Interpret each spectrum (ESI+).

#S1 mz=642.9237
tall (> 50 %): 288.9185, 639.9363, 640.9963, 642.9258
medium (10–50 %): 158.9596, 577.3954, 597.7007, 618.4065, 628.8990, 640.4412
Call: Likely inorganic or metal-containing ion. Confidence 0.65. It comes off at 602 s.

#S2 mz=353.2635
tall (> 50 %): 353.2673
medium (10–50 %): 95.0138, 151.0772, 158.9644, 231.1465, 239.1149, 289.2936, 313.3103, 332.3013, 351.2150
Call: Ion formula probably C19H38NaO4+. This ion alone may not settle the call. Some main peaks are unassigned, so the spectrum may be mixed. It comes off at 450 s.

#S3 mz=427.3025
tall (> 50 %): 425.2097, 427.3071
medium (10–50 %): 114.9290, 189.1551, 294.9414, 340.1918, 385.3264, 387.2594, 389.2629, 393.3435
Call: Ion formula probably C22H44NaO6+. This ion alone may not settle the call. Some main peaks are unassigned, so the spectrum may be mixed. It comes off at 436 s.

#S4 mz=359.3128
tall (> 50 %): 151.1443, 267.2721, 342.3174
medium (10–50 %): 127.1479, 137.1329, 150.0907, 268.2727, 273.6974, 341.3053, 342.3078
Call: Ion formula probably C21H43O4+. Some main peaks are unassigned, so the spectrum may be mixed. It comes off at 495 s.

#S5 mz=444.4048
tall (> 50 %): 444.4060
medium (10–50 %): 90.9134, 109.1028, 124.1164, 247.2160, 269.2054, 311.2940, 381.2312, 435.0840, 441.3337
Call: Ion formula probably C26H54NO4+. Some main peaks are unassigned, so the spectrum may be mixed. It comes off at 442 s.

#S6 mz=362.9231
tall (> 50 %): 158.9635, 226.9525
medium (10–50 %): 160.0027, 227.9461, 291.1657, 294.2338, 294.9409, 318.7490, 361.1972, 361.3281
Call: Likely inorganic or metal-containing ion. A better scan would help confirm this. Confidence 0.78. It comes off at 591 s.

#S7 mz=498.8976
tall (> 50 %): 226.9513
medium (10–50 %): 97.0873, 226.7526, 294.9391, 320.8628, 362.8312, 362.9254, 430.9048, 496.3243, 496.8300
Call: Likely inorganic or metal-containing ion. Confidence 0.65. It comes off at 588 s.

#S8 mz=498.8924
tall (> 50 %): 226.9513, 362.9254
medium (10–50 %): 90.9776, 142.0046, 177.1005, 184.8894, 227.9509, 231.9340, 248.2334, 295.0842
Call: Likely inorganic or metal-containing ion. Confidence 0.65. It comes off at 573 s.

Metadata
Organism or sample type: Homo sapiens
Acquired on: maXis
Sample: material: skin swab; extract: ethanol-water (1:1); method: electrospray ionization (positive), C18 reverse phase, maXis Impact; clinical group: healthy
Title: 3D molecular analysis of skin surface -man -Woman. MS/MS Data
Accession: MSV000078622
